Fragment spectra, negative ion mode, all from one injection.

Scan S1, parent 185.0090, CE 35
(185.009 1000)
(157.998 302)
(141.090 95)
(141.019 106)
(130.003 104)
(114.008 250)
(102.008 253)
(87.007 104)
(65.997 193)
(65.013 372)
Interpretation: Neutral losses: HCN to 157.998, CO2 to 141.019. By mass alone: 87.007 C3H3O3-. Retention time: 6.2 min.

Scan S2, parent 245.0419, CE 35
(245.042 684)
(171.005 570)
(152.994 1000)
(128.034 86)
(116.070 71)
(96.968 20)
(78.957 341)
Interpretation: By mass alone: 116.070 C5H10NO2-. Tentative formulas, best first: C9H13N2O2S2- 0.14. Retention time: 6.5 min.

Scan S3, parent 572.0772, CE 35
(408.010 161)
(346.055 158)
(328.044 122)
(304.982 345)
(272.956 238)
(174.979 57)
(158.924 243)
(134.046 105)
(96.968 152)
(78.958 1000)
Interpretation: Tentatively COC1OC(COP(=O)(O)OP(=O)(O)OCC2OC(n3cnc4c(N)ncnc43)C(O)C2O)C(O)C1O or a related isomer (C16H25N5O14P2, [M-H]-). (p = 0.53). Retention time: 6.9 min.
Peak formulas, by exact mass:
  m/z 78.958 O3P-
  m/z 96.968 H2O4P-
Chance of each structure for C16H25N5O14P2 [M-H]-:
  CC1OC(OP(=O)(O)OP(=O)(O)OCC2OC(n3cnc4c(N)ncnc43)C(O)C2O)C(O)C(O)C1O: 0.30
  COC1OC(COP(=O)(O)OP(=O)(O)OCC2OC(n3cnc4c(N)ncnc43)C(O)C2O)C(O)C1O: 0.14
  CC(OP(=O)(OCC1OC(n2cnc3c(N)ncnc32)C(O)C1O)OP(=O)(O)O)C(O)C(O)C(O)C=O: 0.04
  something else: 0.52

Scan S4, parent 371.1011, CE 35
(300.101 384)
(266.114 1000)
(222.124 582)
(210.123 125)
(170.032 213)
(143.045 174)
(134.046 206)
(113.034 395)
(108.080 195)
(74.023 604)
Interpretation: By mass alone: 113.034 C4H5N2O2-, 74.023 C2H4NO2-. Tentative formulas, best first: C14H19N4O6S- 0.13. Retention time: 6.2 min.

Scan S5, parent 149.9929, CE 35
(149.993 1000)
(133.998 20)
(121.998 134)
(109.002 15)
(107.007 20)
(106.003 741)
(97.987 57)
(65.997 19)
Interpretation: Neutral losses: CO to 121.998, CO2 to 106.003. Retention time: 6.8 min.

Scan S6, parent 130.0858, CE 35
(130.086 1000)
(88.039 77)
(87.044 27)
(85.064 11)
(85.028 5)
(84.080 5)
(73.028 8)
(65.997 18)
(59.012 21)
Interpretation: Neutral losses: C3H6 to 88.039, CH3NO to 85.064. Tentative formulas, best first: C6H12NO2- 0.81. If C6H12NO2-: fragments: 88.039 C3H6NO2-, 87.044 C4H7O2-, 85.064 C5H9O-, 85.028 C4H5O2-, 84.080 C5H10N-, 73.028 C3H5O2-, 59.012 C2H3O2-. Retention time: 6.2 min.

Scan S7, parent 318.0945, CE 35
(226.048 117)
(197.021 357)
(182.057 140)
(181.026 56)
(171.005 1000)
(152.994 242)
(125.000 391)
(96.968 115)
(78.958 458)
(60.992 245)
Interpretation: Tentative formulas, best first: C12H20N3O3S2- 0.25. Retention time: 6.9 min.

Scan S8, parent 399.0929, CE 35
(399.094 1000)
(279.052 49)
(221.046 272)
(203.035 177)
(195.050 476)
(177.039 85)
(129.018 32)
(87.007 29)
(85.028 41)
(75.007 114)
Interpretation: Tentative formulas, best first: C17H19O11- 0.83; C18H15N4O7- 0.09. If right, neutral C17H20O11, [M-H]-. If C17H19O11-: fragment formulas: 279.052 C13H11O7-, 221.046 C11H9O5-, 203.035 C11H7O4-, 195.050 C6H11O7-, 177.039 C6H9O6-, 129.018 C5H5O4-, 87.007 C3H3O3-, 85.028 C4H5O2-, 75.007 C2H3O3-. Retention time: 7.0 min.

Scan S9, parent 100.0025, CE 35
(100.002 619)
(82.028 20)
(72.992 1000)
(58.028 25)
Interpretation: Neutral losses: HCN to 72.992. By mass alone: 72.992 C2HO3-. Tentative formulas, best first: C3H2NO3- 0.51. If right, neutral C3H3NO3, [M-H]-. Retention time: 6.3 min.

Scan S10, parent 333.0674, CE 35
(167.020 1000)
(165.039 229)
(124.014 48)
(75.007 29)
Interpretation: Tentative formulas, best first: C10H13N4O9- 0.51. If right, neutral C10H14N4O9, [M-H]-. Retention time: 6.6 min.

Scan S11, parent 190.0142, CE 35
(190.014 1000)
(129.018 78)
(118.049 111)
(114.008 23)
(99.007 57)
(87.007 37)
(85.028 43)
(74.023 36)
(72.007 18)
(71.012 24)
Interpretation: By mass alone: 118.049 C4H8NO3-, 87.007 C3H3O3-, 74.023 C2H4NO2-, 72.007 C2H2NO2-, 71.012 C3H3O2-. Retention time: 6.7 min.

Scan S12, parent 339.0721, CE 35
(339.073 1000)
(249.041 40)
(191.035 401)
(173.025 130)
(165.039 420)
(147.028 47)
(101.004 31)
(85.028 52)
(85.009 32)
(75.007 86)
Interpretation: By mass alone: 75.007 C2H3O3-. Tentative formulas, best first: C9H16N4O8P- 0.14. Retention time: 6.5 min.

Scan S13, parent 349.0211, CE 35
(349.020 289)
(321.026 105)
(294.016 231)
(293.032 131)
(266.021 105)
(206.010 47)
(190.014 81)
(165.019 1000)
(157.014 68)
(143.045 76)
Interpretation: Neutral losses: CO to 321.026. By mass alone: 143.045 C5H7N2O3-. Retention time: 7.0 min.

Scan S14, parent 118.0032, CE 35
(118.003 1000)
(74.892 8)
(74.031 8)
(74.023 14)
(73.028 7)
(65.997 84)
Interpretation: Unassigned. Retention time: 6.2 min.

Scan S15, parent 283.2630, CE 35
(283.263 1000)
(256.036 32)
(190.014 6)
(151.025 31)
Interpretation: Tentative composition C18H35O2-. Retention time: 6.5 min.

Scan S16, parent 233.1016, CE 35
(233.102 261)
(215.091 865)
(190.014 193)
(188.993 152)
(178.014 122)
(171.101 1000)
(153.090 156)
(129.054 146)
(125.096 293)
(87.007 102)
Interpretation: Neutral losses: H2O to 215.091. Tentative formulas, best first: C10H17O6- 0.92. If C10H17O6-: assigned ions: 215.091 C10H15O5-, 171.101 C9H15O3-, 125.096 C8H13O-, 87.007 C3H3O3-. Retention time: 6.3 min.

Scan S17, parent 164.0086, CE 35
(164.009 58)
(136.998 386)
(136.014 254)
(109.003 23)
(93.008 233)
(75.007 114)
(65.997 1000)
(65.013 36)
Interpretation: Probably not a sample metabolite as such: magnesium adduct ion, MgC5H4N2O3-. (p = 0.56). Retention time: 6.8 min.

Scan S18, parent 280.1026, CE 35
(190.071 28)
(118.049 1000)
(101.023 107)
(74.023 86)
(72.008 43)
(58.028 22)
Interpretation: Neutral losses: C6H10O5 to 118.049. Tentative formulas, best first: C10H18NO8- 0.80; C14H18NO3S- 0.16. If C10H18NO8-: main product ions: 118.049 C4H8NO3-, 101.023 C4H5O3-, 74.023 C2H4NO2-, 72.008 C2H2NO2-. Retention time: 6.7 min.

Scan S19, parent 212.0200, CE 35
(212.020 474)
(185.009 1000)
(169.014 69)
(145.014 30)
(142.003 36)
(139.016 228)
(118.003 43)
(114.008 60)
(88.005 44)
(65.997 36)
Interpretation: Neutral losses: HCN to 185.009. Tentative formulas, best first: C8H6NO6- 0.95. If right, neutral C8H7NO6, [M-H]-. If C8H6NO6-: peaks explained: 185.009 C7H5O6-, 169.014 C7H5O5-, 88.005 C2H2NO3-. Retention time: 6.2 min.

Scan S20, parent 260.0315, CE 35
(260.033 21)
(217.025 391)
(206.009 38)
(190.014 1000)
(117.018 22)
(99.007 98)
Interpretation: Neutral losses: HNCO to 217.025. Tentative formulas, best first: C9H11NO6P- 0.76. If right, neutral C9H12NO6P, [M-H]-. If C9H11NO6P-: assigned ions: 217.025 C8H10O5P-, 99.007 C4H3O3-. Retention time: 6.4 min.

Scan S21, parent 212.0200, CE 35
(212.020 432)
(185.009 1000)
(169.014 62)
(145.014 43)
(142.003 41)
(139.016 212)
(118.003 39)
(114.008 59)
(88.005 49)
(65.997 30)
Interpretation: Neutral losses: HCN to 185.009. Tentative formulas, best first: C8H6NO6- 0.96. If right, neutral C8H7NO6, [M-H]-. If C8H6NO6-: assigned ions: 185.009 C7H5O6-, 169.014 C7H5O5-, 145.014 C5H5O5-, 88.005 C2H2NO3-. Retention time: 7.0 min.

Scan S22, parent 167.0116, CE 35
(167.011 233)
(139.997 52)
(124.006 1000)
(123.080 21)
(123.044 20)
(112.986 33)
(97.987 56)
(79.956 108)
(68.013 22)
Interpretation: Neutral losses: HNCO to 124.006. Tentative formulas, best first: C3H7N2O4S- 0.41. Retention time: 6.2 min.

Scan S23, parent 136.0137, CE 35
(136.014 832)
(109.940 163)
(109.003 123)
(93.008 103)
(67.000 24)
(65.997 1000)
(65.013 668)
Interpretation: Neutral losses: HCN to 109.003, HNCO to 93.008. Retention time: 6.9 min.

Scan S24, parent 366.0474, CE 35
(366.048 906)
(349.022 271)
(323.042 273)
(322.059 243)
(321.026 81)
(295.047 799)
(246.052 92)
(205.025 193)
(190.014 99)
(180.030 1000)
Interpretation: Neutral losses: NH3 to 349.022, HNCO to 323.042, CO2 to 322.059. Tentative formulas, best first: C15H13ClN3O6- 0.14. Retention time: 6.3 min.

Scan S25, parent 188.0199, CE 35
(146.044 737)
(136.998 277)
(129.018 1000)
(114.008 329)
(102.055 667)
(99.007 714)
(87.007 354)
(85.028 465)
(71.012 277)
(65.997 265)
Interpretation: By mass alone: 87.007 C3H3O3-, 71.012 C3H3O2-. Retention time: 6.2 min.

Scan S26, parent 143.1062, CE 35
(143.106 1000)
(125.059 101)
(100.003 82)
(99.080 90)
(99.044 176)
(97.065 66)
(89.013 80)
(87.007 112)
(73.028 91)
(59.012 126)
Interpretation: Neutral losses: C2H6O to 97.065. By mass alone: 73.028 C3H5O2-, 59.012 C2H3O2-. The spectrum may be mixed. Retention time: 6.2 min.

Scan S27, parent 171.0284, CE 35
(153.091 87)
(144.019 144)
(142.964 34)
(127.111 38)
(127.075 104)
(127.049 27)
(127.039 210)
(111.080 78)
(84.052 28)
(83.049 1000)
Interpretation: Tentative formulas, best first: C7H7O5- 0.83. If right, neutral C7H8O5, [M-H]-. If C7H7O5-: assigned ions: 127.039 C6H7O3-, 83.049 C5H7O-. The spectrum may be mixed. Retention time: 6.1 min.

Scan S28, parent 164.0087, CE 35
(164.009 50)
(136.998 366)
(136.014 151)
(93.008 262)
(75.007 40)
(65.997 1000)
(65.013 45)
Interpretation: Probably not a sample metabolite as such: magnesium adduct ion, MgC5H4N2O3-. (p = 0.56). Retention time: 6.3 min.

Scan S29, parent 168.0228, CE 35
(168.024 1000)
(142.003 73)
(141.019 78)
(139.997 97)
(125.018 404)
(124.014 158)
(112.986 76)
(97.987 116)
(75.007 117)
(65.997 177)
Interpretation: Neutral losses: HNCO to 125.018. Retention time: 6.6 min.

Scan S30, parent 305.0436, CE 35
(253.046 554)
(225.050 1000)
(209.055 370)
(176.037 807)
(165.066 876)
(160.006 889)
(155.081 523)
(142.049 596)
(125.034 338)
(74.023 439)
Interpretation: Ion C10H13N2O7S-, likely [M-H]- of C10H14N2O7S; structure open. (p = 0.78). Retention time: 6.7 min.
Peak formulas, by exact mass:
  m/z 74.023 C2H4NO2-
  m/z 125.034 C5H5N2O2-
  m/z 165.066 C8H9N2O2-
  m/z 225.050 C9H9N2O5-
  m/z 253.046 C10H9N2O6-
Chance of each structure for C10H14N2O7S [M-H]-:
  N-(4-oxoglutaryl)-cysteinylglycine, O=C(O)CNC(=O)C(CS)NC(=O)CCC(=O)C(=O)O: 0.45
  O=C(O)CCC(=O)C(=O)NC(CS)C(=O)NCC(=O)O (in silico): 0.04
  something else: 0.51

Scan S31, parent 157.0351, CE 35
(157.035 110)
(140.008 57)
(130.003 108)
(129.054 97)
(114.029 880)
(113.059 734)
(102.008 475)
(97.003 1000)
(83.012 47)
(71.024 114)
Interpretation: Likely Allantoin, NC(=O)NC1N=C(O)N=C1O (C4H6N4O3, [M-H]-). Likely class: Azoles. (p = 0.90). Retention time: 6.6 min.
Peak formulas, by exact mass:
  m/z 71.024 C2H3N2O-
  m/z 97.003 C3HN2O2-
  m/z 114.029 C3H4N3O2-
  m/z 157.035 C4H5N4O3- (precursor)
Chance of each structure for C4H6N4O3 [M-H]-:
  Allantoin, NC(=O)NC1N=C(O)N=C1O: 0.90
  something else: 0.10

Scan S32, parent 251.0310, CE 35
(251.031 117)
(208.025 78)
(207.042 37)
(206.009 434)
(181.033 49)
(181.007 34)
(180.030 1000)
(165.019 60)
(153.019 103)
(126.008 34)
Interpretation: Neutral losses: CH3NO to 206.009. Tentative formulas, best first: C10H7N2O6- 0.82. If C10H7N2O6-: main product ions: 208.025 C9H6NO5-, 180.030 C8H6NO4-, 165.019 C8H5O4-, 153.019 C7H5O4-. Retention time: 6.3 min.

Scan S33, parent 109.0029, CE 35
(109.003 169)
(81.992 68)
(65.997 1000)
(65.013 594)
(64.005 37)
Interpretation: Neutral losses: HNCO to 65.997, CO2 to 65.013. Retention time: 6.1 min.

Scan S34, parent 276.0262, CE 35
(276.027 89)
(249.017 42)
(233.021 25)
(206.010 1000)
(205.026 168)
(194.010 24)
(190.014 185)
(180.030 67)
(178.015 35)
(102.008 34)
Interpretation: Tentative formulas, best first: C9H11NO7P- 0.79. If right, neutral C9H12NO7P, [M-H]-. If C9H11NO7P-: fragment formulas: 249.017 C8H10O7P-, 205.026 C7H10O5P-, 180.030 C8H6NO4-. Retention time: 6.3 min.

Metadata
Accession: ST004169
